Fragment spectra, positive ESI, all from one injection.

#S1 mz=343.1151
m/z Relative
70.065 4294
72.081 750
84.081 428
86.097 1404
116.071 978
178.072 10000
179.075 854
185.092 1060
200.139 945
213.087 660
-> By mass alone: 116.071 C5H10NO2+, 86.097 C5H12N+, 72.081 C4H10N+, 70.065 C4H8N+. Formula: undetermined. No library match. Retention 1.4 min.

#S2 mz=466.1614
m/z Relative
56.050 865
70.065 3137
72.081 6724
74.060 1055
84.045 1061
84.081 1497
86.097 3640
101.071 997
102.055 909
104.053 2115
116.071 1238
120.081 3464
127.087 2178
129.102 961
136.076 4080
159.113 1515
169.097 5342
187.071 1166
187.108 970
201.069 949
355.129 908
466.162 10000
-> By mass alone: 116.071 C5H10NO2+, 102.055 C4H8NO2+, 101.071 C4H9N2O+, 86.097 C5H12N+, 84.081 C5H10N+, 84.045 C4H6NO+, 74.060 C3H8NO+, 72.081 C4H10N+, 70.065 C4H8N+, 56.050 C3H6N+. Candidate ion formulas, none certain: C24H24N3O7+, score 0.46. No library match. Retention 1.4 min.

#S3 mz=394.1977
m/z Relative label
70.065 662 C4H8N+
72.081 5020 C4H10N+
74.060 768 C3H8NO+
84.045 418 C4H6NO+
84.081 632 C5H10N+
86.097 1440 C5H12N+
119.082 496 C4H11N2O2+
120.081 10000
121.084 765
129.102 697
136.076 528 C8H10NO+
148.060 1202 C5H10NO4+
219.149 4788 C13H19N2O+
220.153 709
247.145 1543 C14H19N2O2+
295.128 983 C14H19N2O5+
-> [M+H]+ of C19H27N3O6; a weak lead is Val-Phe-Glu, CC(C)C(N)C(=O)NC(Cc1ccccc1)C(=O)NC(CCC(=O)O)C(=O)O or something close to it. Retention 1.4 min.
Chance of each structure for C19H27N3O6 [M+H]+: Val-Phe-Glu, CC(C)C(N)C(=O)NC(Cc1ccccc1)C(=O)NC(CCC(=O)O)C(=O)O: 0.54; none of these: 0.46

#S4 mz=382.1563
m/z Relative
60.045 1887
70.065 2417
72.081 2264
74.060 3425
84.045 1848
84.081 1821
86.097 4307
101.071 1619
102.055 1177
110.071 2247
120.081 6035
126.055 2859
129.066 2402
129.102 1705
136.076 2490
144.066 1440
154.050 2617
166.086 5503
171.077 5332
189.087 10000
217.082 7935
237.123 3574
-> By mass alone: 144.066 C6H10NO3+, 129.066 C5H9N2O2+, 102.055 C4H8NO2+, 101.071 C4H9N2O+, 86.097 C5H12N+, 84.081 C5H10N+, 84.045 C4H6NO+, 74.060 C3H8NO+, 72.081 C4H10N+, 70.065 C4H8N+, 60.045 C2H6NO+. Formula: undetermined. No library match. Retention 1.4 min.

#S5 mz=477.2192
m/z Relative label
70.065 5596 C4H8N+
72.081 6797 C4H10N+
74.060 4819 C3H8NO+
84.045 2979 C4H6NO+
84.081 2600 C5H10N+
86.097 10000 C5H12N+
102.055 3064 C4H8NO2+
104.053 2639
116.071 1744 C5H10NO2+
120.081 3882
129.102 2357
132.102 3499 C6H14NO2+
136.076 1655 C8H10NO+
171.077 1835 C7H11N2O3+
189.087 4495 C7H13N2O4+
197.129 2399 C10H17N2O2+
217.082 7012 C8H13N2O5+
217.117 1979
233.150 3264 C10H21N2O4+
243.134 5723 C11H19N2O4+
245.076 2086 C9H13N2O6+
346.124 1888 C13H20N3O8+
-> Ion formula probably C19H33N4O10+. Retention 1.5 min.

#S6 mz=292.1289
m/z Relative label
60.045 1920 C2H6NO+
70.065 627 C4H8N+
72.081 721 C4H10N+
84.081 547 C5H10N+
86.097 1285 C5H12N+
115.050 1089 C4H7N2O2+
129.102 431
130.065 791 C9H8N+
132.081 1000 C9H10N+
146.060 1057 C9H8NO+
159.092 583 C10H11N2+
188.071 10000 C11H10NO2+
189.074 1312
205.097 4824 C11H13N2O2+
206.101 668
246.123 1110 C13H16N3O2+
292.129 1738 C14H18N3O4+ (precursor)
-> Likely NC(CO)C(=O)NC(Cc1c[nH]c2ccccc12)C(=O)O or a close isomer (C14H17N3O4, [M+H]+). Likely class: Carboxylic acids and derivatives. Retention 1.5 min.
Chance of each structure for C14H17N3O4 [M+H]+: NC(CO)C(=O)NC(Cc1c[nH]c2ccccc12)C(=O)O: 0.73; none of these: 0.27

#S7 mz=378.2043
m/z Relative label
70.065 8760 C4H8N+
72.081 7397 C4H10N+
84.045 773 C4H6NO+
84.081 1252 C5H10N+
86.097 2974 C5H12N+
104.053 483
110.071 942 C5H8N3+
116.071 9561 C5H10NO2+
117.074 551
120.081 2007
129.102 954
130.086 436 C6H12NO2+
136.076 10000 C8H10NO+
137.079 923
169.134 4478 C9H17N2O+
170.137 445
188.071 1685 C11H10NO2+
197.128 1700 C10H17N2O2+
235.144 4871 C13H19N2O2+
236.148 804
263.139 1313 C14H19N2O3+
279.134 427 C14H19N2O4+
-> [M+H]+ of C19H27N3O5; a weak lead is Val-Tyr-Pro, CC(C)C(N)C(=O)NC(Cc1ccc(O)cc1)C(=O)N1CCCC1C(=O)O or something close to it. Likely class: Carboxylic acids and derivatives. Retention 1.5 min.
Chance of each structure for C19H27N3O5 [M+H]+: Val-Tyr-Pro, CC(C)C(N)C(=O)NC(Cc1ccc(O)cc1)C(=O)N1CCCC1C(=O)O: 0.25; Tyr-Val-Pro, CC(C)C(NC(=O)C(N)Cc1ccc(O)cc1)C(=O)N1CCCC1C(=O)O: 0.21; none of these: 0.54

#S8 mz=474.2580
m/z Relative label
70.065 3689 C4H8N+
72.081 5371 C4H10N+
84.045 994 C4H6NO+
84.081 1208 C5H10N+
86.097 10000 C5H12N+
102.055 930 C4H8NO2+
116.071 916 C5H10NO2+
118.086 612 C5H12NO2+
129.102 2290
136.076 696 C8H10NO+
143.118 828 C7H15N2O+
147.077 608 C5H11N2O3+
157.097 1107 C7H13N2O2+
171.113 611 C8H15N2O2+
183.113 1087 C9H15N2O2+
187.108 621 C8H15N2O3+
199.180 625 C11H23N2O+
200.139 1484 C9H18N3O2+
201.124 709 C9H17N2O3+
203.103 2169 C8H15N2O4+
228.134 1115 C10H18N3O3+
229.118 1008 C10H17N2O4+
-> Likely formula C20H35N5O8 ([M+H]+, ion C20H36N5O8+). This scan alone may not settle the call. Retention 1.5 min.

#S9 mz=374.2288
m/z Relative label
72.081 1161 C4H10N+
84.081 669 C5H10N+
86.097 10000 C5H12N+
87.100 515
129.102 980
148.060 875 C5H10NO4+
173.129 474 C8H17N2O2+
199.181 3616 C11H23N2O+
200.184 498
227.176 1422 C12H23N2O2+
261.144 832 C11H21N2O5+
-> [M+H]+ of C17H31N3O6; a weak lead is Ile-Ile-Glu, CCC(C)C(N)C(=O)NC(C(=O)NC(CCC(=O)O)C(=O)O)C(C)CC or something close to it. Retention 1.5 min.
Chance of each structure for C17H31N3O6 [M+H]+: Ile-Ile-Glu, CCC(C)C(N)C(=O)NC(C(=O)NC(CCC(=O)O)C(=O)O)C(C)CC: 0.16; Leu-Leu-Glu, CC(C)CC(N)C(=O)NC(CC(C)C)C(=O)NC(CCC(=O)O)C(=O)O: 0.10; Ile-Leu-Glu, CCC(C)C(N)C(=O)NC(CC(C)C)C(=O)NC(CCC(=O)O)C(=O)O: 0.07; Leu-Ile-Glu, CCC(C)C(NC(=O)C(N)CC(C)C)C(=O)NC(CCC(=O)O)C(=O)O: 0.05; none of these: 0.62

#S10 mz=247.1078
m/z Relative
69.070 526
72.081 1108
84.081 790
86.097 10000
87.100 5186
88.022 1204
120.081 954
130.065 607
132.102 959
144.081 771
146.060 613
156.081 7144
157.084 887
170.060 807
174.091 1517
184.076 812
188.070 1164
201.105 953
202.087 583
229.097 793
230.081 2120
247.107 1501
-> Likely formula C13H14N2O3 ([M+H]+, ion C13H15N2O3+). Retention 1.5 min.

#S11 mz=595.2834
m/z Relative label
70.065 6094 C4H8N+
72.081 5288 C4H10N+
84.044 2517 C4H6NO+
84.081 3057 C5H10N+
86.097 10000 C5H12N+
87.055 1638 C3H7N2O+
101.071 2101 C4H9N2O+
102.055 2095 C4H8NO2+
110.071 4143 C5H8N3+
116.071 2522 C5H10NO2+
120.081 5112
129.102 3115
136.076 6646 C8H10NO+
138.055 3826 C7H8NO2+
166.086 1715 C9H12NO2+
187.108 1587 C8H15N2O3+
207.113 1655 C11H15N2O2+
212.092 1545 C10H14NO4+
229.119 2245 C10H17N2O4+
245.186 1628 C12H25N2O3+
246.145 2231 C10H20N3O4+
352.184 6865
-> Likely formula C24H42N4O13 ([M+H]+, ion C24H43N4O13+). This scan alone may not settle the call. Retention 1.5 min.

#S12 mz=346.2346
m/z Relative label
86.097 10000 C5H12N+
87.100 558
199.180 3750 C11H23N2O+
200.184 478
215.139 611 C10H19N2O3+
227.176 1389 C12H23N2O2+
233.150 463 C10H21N2O4+
-> [M+H]+ of C16H31N3O5; a weak lead is Leu-Leu-Thr, CC(C)CC(N)C(=O)NC(CC(C)C)C(=O)NC(C(=O)O)C(C)O or something close to it. Likely class: Polypeptides. Retention 1.5 min.

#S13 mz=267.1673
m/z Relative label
60.045 470 C2H6NO+
70.065 1124 C4H8N+
72.081 1287 C4H10N+
74.060 639 C3H8NO+
84.045 418 C4H6NO+
84.081 1857 C5H10N+
86.097 4246 C5H12N+
87.100 347
110.071 663
112.076 341 C6H10NO+
120.081 3071
121.084 726
129.102 1053
130.086 1015 C6H12NO2+
136.076 399 C8H10NO+
143.118 346 C7H15N2O+
147.113 1006 C6H15N2O2+
154.084 3792 C6H13NNaO2+
157.134 441 C8H17N2O+
173.128 1069 C8H17N2O2+
221.128 337
267.168 10000 C12H24N2NaO3+ (precursor)
-> [M+Na]+ of C12H24N2O3; a weak lead is Leucylleucine, CC(C)CC(N)C(=O)NC(CC(C)C)C(=O)O or something close to it. Likely class: Carboxylic acids and derivatives. Retention 1.6 min.
Chance of each structure for C12H24N2O3 [M+Na]+: Isoleucylisoleucine, CCC(C)C(N)C(=O)NC(C(=O)O)C(C)CC: 0.06; H-Ile-Leu-OH, CCC(C)C(N)C(=O)NC(CC(C)C)C(=O)O: 0.04; Leucylleucine, CC(C)CC(N)C(=O)NC(CC(C)C)C(=O)O: 0.04; none of these: 0.86

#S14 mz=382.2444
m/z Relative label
70.065 1045 C4H8N+
72.081 886 C4H10N+
74.060 588 C3H8NO+
84.045 441 C4H6NO+
84.081 756 C5H10N+
86.097 2430 C5H12N+
110.071 10000 C5H8N3+
111.075 541
120.081 868
129.102 592
130.086 441 C6H12NO2+
136.076 417 C8H10NO+
138.066 991 C6H8N3O+
178.134 2144 C10H16N3+
223.155 5596 C11H19N4O+
224.159 778
251.150 4043 C12H19N4O2+
252.153 560
382.246 1187 C18H32N5O4+ (precursor)
-> [M+H]+ of C18H31N5O4; a weak lead is CCC(C)C(NC(=O)C(Cc1cnc[nH]1)NC(=O)C(N)CC(C)C)C(=O)O or something close to it. Likely class: Polypeptides. Retention 1.6 min.

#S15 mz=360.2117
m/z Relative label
70.065 815 C4H8N+
72.081 1077 C4H10N+
84.081 524 C5H10N+
86.097 10000 C5H12N+
87.100 580
118.086 723 C5H12NO2+
129.102 488
196.144 493 C10H18N3O+
197.129 480 C10H17N2O2+
199.180 3386 C11H23N2O+
200.184 488
227.176 1166 C12H23N2O2+
247.129 501 C10H19N2O5+
-> Likely formula C16H29N3O6 ([M+H]+, ion C16H30N3O6+). Retention 1.6 min.
Chance of each structure for C16H29N3O6 [M+H]+: Ile-Ile-Asp, CCC(C)C(N)C(=O)NC(C(=O)NC(CC(=O)O)C(=O)O)C(C)CC: 0.11; Ile-Leu-Asp, CCC(C)C(N)C(=O)NC(CC(C)C)C(=O)NC(CC(=O)O)C(=O)O: 0.09; Leu-Ile-Asp, CCC(C)C(NC(=O)C(N)CC(C)C)C(=O)NC(CC(=O)O)C(=O)O: 0.08; Leu-Leu-Asp, CC(C)CC(N)C(=O)NC(CC(C)C)C(=O)NC(CC(=O)O)C(=O)O: 0.06; none of these: 0.66

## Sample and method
Organism: Mus musculus
MS platform: Q Exactive
Study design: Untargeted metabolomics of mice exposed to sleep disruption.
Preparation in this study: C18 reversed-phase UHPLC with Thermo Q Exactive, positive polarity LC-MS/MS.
Strain: C57BL/6N
Treatment: sleep disruption (group not specified)
Method: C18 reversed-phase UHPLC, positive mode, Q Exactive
Project: ONR MouseStudy
Accession: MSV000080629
